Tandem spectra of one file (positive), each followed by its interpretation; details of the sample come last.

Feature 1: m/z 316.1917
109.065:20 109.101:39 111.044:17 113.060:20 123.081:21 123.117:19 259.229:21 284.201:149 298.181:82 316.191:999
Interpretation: Ion formula probably C19H26NO3+. tR 6.9 min.
Peak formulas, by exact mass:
316.191 precursor
298.181 C19H24NO2+ loss of H2O
123.117 C9H15+ loss of C10H11NO3
123.081 C8H11O+ loss of C11H15NO2
113.060 C6H9O2+
111.044 C6H7O2+
109.101 C8H13+
109.065 C7H9O+

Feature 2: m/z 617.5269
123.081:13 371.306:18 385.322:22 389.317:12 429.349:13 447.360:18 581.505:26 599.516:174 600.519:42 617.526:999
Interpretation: Losses from the precursor: H2O to 599.516, 2 H2O to 581.505. Low-mass fragments fit 123.081 C8H11O+. Formula candidates: C38H69N2O4+ 0.50. tR 7.8 min.

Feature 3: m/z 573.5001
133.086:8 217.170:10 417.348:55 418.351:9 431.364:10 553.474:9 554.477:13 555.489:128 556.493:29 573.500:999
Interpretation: Losses from the precursor: H2O to 555.489. Formula candidates: C36H65N2O3+ 0.62; C34H70O4P+ 0.37. If right, neutral C36H64N2O3, [M+H]+. Under C36H65N2O3+: fragment formulas: 555.489 C36H63N2O2+, 431.364 C27H47N2O2+, 417.348 C26H45N2O2+, 217.170 C14H21N2+. tR 7.7 min.

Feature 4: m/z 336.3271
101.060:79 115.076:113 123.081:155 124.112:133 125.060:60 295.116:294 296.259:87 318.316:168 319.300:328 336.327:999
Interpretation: Ion formula probably C22H42NO+. Another ion of the same compound would help confirm this. tR 7.2 min.
Peak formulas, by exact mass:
336.327 precursor
319.300 C22H39O+ loss of NH3
318.316 C22H40N+ loss of H2O
124.112 C8H14N+
123.081 C8H11O+

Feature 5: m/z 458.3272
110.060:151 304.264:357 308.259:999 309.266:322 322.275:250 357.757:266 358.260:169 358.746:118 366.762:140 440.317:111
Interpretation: Losses from the precursor: H2O to 440.317. Formula candidates: C28H44NO4+ 0.89. Under C28H44NO4+: fragments: 440.317 C28H42NO3+, 322.275 C20H36NO2+, 308.259 C19H34NO2+, 304.264 C20H34NO+, 110.060 C6H8NO+. tR 7.0 min.

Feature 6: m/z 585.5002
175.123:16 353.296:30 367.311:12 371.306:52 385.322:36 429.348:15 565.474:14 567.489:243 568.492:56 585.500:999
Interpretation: Losses from the precursor: H2O to 567.489. Formula candidates: C37H65N2O3+ 0.83. If right, neutral C37H64N2O3, [M+H]+. Under C37H65N2O3+: main product ions: 567.489 C37H63N2O2+, 429.348 C27H45N2O2+, 385.322 C25H41N2O+, 371.306 C24H39N2O+, 367.311 C25H39N2+, 353.296 C24H37N2+, 175.123 C11H15N2+. tR 8.0 min.

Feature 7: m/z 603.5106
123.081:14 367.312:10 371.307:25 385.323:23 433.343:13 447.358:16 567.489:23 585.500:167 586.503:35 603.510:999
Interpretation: Losses from the precursor: H2O to 585.500, 2 H2O to 567.489. Formula candidates: C37H67N2O4+ 0.67. If right, neutral C37H66N2O4, [M+H]+. Under C37H67N2O4+: assigned ions: 585.500 C37H65N2O3+, 567.489 C37H63N2O2+, 447.358 C27H47N2O3+, 433.343 C26H45N2O3+, 385.323 C25H41N2O+, 371.307 C24H39N2O+, 123.081 C8H11O+. tR 7.6 min.

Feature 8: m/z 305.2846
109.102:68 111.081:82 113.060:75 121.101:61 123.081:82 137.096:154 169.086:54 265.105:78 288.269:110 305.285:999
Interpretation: Ion formula probably C21H37O+. tR 7.0 min.
Peak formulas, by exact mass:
305.285 precursor
137.096 C9H13O+ loss of C12H24
123.081 C8H11O+ loss of C13H26
121.101 C9H13+ loss of C12H24O
111.081 C7H11O+ loss of C14H26
109.102 C8H13+ loss of C13H24O

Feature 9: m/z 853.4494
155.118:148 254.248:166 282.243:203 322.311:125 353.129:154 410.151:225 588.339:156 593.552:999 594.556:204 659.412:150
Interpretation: Low-mass fragments fit 155.118 C8H15N2O+. tR 7.0 min.

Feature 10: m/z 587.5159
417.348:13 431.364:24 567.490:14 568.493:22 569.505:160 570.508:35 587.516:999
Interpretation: Losses from the precursor: H2O to 569.505. Formula candidates: C37H67N2O3+ 0.51; C35H72O4P+ 0.27. If right, neutral C37H66N2O3, [M+H]+. Under C37H67N2O3+: fragment formulas: 569.505 C37H65N2O2+, 431.364 C27H47N2O2+, 417.348 C26H45N2O2+. tR 7.9 min.

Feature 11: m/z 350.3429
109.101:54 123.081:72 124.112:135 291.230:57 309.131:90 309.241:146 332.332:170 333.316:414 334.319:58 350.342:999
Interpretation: Ion formula probably C23H44NO+. Another ion of the same compound would help confirm this. tR 7.5 min.
Peak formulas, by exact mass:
350.342 precursor
333.316 C23H41O+ loss of NH3
332.332 C23H42N+ loss of H2O
124.112 C8H14N+
123.081 C8H11O+
109.101 C8H13+

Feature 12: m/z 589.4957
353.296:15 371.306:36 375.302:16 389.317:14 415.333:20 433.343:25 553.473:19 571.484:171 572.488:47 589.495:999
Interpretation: Losses from the precursor: H2O to 571.484, 2 H2O to 553.473. Formula candidates: C36H65N2O4+ 0.39. tR 7.5 min.

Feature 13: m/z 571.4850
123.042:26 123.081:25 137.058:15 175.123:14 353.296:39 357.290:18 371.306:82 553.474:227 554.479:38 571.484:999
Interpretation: Ion formula probably C36H63N2O3+. tR 7.8 min.
Peak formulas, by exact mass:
571.484 precursor
553.474 C36H61N2O2+ loss of H2O
371.306 C24H39N2O+
357.290 C23H37N2O+
353.296 C24H37N2+
175.123 C11H15N2+
123.081 C8H11O+

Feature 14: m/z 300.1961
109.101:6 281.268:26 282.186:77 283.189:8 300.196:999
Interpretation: Ion formula probably C19H26NO2+. tR 7.0 min.
Peak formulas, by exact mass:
300.196 precursor
282.186 C19H24NO+ loss of H2O
109.101 C8H13+ loss of C11H13NO2
Chance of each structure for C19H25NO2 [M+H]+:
nylidrin, CC(CCc1ccccc1)NC(C)C(O)c1ccc(O)cc1 (13%)
not listed (87%)

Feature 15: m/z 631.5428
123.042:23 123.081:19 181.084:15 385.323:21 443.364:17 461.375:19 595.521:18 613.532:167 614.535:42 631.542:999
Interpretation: Losses from the precursor: H2O to 613.532, 2 H2O to 595.521. Low-mass fragments fit 123.081 C8H11O+. tR 7.9 min.

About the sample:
Sample origin: Streptomyces sp.
Mass spectrometer: Q Exactive
This injection: medium: ISP-2 agar; time: 14 days; material: culture extract; extract: methanol; method: C18 reversed phase, positive mode DDA, Q Exactive
Project: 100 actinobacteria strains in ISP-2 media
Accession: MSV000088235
